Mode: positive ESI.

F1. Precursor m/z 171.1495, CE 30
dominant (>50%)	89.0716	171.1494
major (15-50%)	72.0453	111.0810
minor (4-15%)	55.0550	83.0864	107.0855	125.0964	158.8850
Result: Tentatively 3-Cyclohexyl-1,1-dimethylurea, CN(C)C(=O)NC1CCCCC1 (C9H18N2O, [M+H]+). The spectrum may be mixed. Eluted at 1.4 min.
Assigned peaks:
55.0550 C4H7+
72.0453 C3H6NO+ (C6H13N lost)
83.0864 C6H11+ (C3H8N2O lost)
89.0716 C3H9N2O+ (C6H10 lost)
107.0855 C8H11+ (CH8N2O lost)
111.0810 C7H11O+ (C2H8N2 lost)
125.0964 C8H13O+ (CH6N2 lost)
171.1494 C9H19N2O+ (precursor)
Candidates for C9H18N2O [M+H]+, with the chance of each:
3-Cyclohexyl-1,1-dimethylurea, CN(C)C(=O)NC1CCCCC1 (64%)
not listed (36%)

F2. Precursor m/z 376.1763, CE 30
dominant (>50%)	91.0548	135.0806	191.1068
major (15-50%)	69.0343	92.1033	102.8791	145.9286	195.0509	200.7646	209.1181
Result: Best ion formula, uncertain: C20H26NO6+. This ion alone may not settle the call. The spectrum may be mixed. Eluted at 1.4 min.
Assigned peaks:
69.0343 C4H5O+
91.0548 C7H7+
135.0806 C9H11O+
191.1068 C12H15O2+
209.1181 C12H17O3+

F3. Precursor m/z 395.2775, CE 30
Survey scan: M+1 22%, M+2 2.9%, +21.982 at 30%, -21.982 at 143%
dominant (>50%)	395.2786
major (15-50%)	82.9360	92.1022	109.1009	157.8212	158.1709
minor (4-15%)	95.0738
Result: Composition C21H40NaO5+; not identified further. This ion alone may not settle the call. Eluted at 1.4 min.

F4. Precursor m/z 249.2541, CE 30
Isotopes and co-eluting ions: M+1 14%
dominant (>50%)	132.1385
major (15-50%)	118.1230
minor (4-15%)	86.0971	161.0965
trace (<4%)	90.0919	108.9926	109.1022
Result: Low-mass fragments fit 132.1385 C7H18NO+, 118.1230 C6H16NO+. No confident formula. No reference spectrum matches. Eluted at 1.5 min.

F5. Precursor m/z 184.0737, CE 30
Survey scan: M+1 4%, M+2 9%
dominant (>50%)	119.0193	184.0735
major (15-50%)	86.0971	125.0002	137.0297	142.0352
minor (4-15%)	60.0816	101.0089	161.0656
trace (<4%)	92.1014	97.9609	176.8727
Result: Composition C5H15NO4P+; not identified further. Possibly formed in the source. Eluted at 1.5 min.

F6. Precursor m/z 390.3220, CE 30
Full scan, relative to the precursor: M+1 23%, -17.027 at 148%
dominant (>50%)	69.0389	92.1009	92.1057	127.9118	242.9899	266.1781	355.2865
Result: Composition C21H44NO5+; not identified further. A better scan would help confirm this. Much of the strong signal is not assigned to this ion. Eluted at 1.5 min.

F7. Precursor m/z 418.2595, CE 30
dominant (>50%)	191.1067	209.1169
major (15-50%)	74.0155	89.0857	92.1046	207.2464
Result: Best ion formula, uncertain: C24H36NO5+. This ion alone may not settle the call. The spectrum may be mixed. Eluted at 1.5 min.

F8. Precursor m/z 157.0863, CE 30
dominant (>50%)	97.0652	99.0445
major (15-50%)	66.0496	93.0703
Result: Best ion formula, uncertain: C8H13O3+. The spectrum may be mixed. Eluted at 1.5 min.
Assigned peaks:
93.0703 C7H9+ (CH2O2 + H2O lost)
97.0652 C6H9O+ (C2H4O2 lost)
99.0445 C5H7O2+ (C3H6O lost)

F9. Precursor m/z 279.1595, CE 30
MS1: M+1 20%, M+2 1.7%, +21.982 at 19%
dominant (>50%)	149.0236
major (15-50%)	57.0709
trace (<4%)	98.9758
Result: [M+H]+ of C16H22O4; a weak lead is Diisobutyl phthalate, CC(C)COC(=O)c1ccccc1C(=O)OCC(C)C or something close to it. Eluted at 1.5 min.
Assigned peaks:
57.0709 C4H9+
149.0236 C8H5O3+
Candidates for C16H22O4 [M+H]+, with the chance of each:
Dibutyl phthalate, CCCCOC(=O)c1ccccc1C(=O)OCCCC (30%)
Diisobutyl phthalate, CC(C)COC(=O)c1ccccc1C(=O)OCC(C)C (13%)
MEHP, CCCCC(CC)COC(=O)c1ccccc1C(=O)O (5%)
not listed (52%)

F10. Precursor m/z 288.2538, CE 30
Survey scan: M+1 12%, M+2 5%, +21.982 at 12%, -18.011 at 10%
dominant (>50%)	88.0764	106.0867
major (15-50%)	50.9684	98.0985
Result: [M+H]+ of C16H33NO3; a weak lead is Lauryl diethanolamide, CCCCCCCCCCCC(=O)N(CCO)CCO or something close to it. Class: Fatty Acyls. Eluted at 1.5 min.
Assigned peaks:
88.0764 C4H10NO+
106.0867 C4H12NO2+
Candidates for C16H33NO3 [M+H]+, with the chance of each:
Lauryl diethanolamide, CCCCCCCCCCCC(=O)N(CCO)CCO (52%)
not listed (48%)

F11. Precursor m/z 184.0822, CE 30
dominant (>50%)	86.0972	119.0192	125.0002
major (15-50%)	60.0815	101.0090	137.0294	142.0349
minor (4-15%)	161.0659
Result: Mass differences fit C3H6 to 142.0349. No confident formula. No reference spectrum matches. The spectrum may be mixed. Eluted at 1.5 min.

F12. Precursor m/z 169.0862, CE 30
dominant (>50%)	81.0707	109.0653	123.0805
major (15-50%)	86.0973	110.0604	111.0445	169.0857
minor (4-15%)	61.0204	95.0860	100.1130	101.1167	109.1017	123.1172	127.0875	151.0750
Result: Mass differences fit CH2O2 to 123.0805, C2H4O2 to 109.0653. Low-mass fragments fit 127.0875 C6H11N2O+, 111.0445 C6H7O2+, 110.0604 C6H8NO+, 109.1017 C8H13+, 109.0653 C7H9O+, 95.0860 C7H11+, 81.0707 C6H9+. No confident formula. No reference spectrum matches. The spectrum may be mixed. Eluted at 1.5 min.

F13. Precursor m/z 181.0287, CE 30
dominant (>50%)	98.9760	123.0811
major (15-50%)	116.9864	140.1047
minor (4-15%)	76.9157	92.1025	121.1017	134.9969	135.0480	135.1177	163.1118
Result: Probably not a sample metabolite as such: calcium adduct ion, CaC6H9N2O2+. The spectrum may be mixed. Eluted at 1.5 min.

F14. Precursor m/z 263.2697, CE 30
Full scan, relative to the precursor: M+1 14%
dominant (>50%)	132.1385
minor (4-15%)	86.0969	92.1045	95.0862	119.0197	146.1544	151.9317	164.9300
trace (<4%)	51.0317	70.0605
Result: Best ion formula, uncertain: C14H35N2O2+. A better scan would help confirm this. Eluted at 1.5 min.
Assigned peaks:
86.0969 C5H12N+
95.0862 C7H11+
132.1385 C7H18NO+
146.1544 C8H20NO+

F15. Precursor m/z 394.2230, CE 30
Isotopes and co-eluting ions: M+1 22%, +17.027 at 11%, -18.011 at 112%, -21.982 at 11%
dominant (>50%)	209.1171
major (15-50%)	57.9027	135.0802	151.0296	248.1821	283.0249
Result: Composition C21H32NO6+; not identified further. A better scan would help confirm this. Eluted at 1.6 min.

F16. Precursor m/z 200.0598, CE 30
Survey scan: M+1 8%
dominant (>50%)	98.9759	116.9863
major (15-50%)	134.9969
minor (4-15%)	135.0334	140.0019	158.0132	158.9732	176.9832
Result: Probably not a sample metabolite as such: calcium adduct ion, CaC7H14NO3+. Eluted at 1.6 min.

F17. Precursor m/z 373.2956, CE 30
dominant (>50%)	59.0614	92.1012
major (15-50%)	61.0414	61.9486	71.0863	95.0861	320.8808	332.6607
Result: Composition C21H41O5+; not identified further. A better scan would help confirm this. Much of the strong signal is not assigned to this ion. The spectrum may be mixed. Eluted at 1.6 min.

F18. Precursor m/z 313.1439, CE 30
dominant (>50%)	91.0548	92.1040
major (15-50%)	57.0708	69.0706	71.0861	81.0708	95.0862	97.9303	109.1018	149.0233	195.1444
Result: Best ion formula, uncertain: C19H21O4+. The spectrum may be mixed. Eluted at 1.6 min.
Assigned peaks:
57.0708 C4H9+
69.0706 C5H9+
71.0861 C5H11+
81.0708 C6H9+
91.0548 C7H7+
95.0862 C7H11+
109.1018 C8H13+
149.0233 C8H5O3+
Candidates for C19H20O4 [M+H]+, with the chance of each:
Benzyl butyl phthalate, CCCCOC(=O)c1ccccc1C(=O)OCc1ccccc1 (43%)
not listed (57%)

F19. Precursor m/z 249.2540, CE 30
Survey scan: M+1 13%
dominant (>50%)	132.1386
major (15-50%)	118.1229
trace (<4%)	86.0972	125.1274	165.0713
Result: Low-mass fragments fit 132.1386 C7H18NO+, 118.1229 C6H16NO+. No confident formula. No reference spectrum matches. Eluted at 1.6 min.

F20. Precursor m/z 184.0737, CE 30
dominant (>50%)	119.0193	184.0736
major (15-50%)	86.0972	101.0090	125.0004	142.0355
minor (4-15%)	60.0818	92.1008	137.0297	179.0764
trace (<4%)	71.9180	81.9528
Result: Composition C5H15NO4P+; not identified further. Possibly formed in the source. The spectrum may be mixed. Eluted at 1.6 min.

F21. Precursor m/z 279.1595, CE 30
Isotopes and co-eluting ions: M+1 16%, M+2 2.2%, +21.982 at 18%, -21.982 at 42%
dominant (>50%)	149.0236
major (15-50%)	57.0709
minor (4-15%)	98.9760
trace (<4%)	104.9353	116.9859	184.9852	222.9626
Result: Tentatively MEHP, CCCCC(CC)COC(=O)c1ccccc1C(=O)O (C16H22O4, [M+H]+). Eluted at 1.6 min.
Assigned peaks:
57.0709 C4H9+
149.0236 C8H5O3+
Candidates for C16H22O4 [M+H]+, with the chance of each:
MEHP, CCCCC(CC)COC(=O)c1ccccc1C(=O)O (54%)
Dibutyl phthalate, CCCCOC(=O)c1ccccc1C(=O)OCCCC (8%)
Octyl hydrogen phthalate, CCCCCCCCOC(=O)c1ccccc1C(=O)O (6%)
Diisobutyl phthalate, CC(C)COC(=O)c1ccccc1C(=O)OCC(C)C (4%)
not listed (28%)

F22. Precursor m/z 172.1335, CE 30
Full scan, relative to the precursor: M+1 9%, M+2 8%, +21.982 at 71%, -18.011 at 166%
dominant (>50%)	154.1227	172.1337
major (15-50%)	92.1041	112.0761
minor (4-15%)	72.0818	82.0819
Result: Likely formula C9H17NO2 ([M+H]+, ion C9H18NO2+). Eluted at 1.6 min.
Assigned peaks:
72.0818 C4H10N+
112.0761 C6H10NO+ (C3H8O lost)
154.1227 C9H16NO+ (H2O lost)
172.1337 C9H18NO2+ (precursor)

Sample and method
Sample origin: Homo sapiens
Mass spectrometer: Thermo Q Exactive Orbitrap
Material: melanoma cells
Extract: methanol
Strain: A375
Method: positive ion mode, C18 reversed phase
Run details: chromatography: Reversed phase; Phenomenex Kinetex C18 (30 x 2.1mm,1.7 um)
Dataset: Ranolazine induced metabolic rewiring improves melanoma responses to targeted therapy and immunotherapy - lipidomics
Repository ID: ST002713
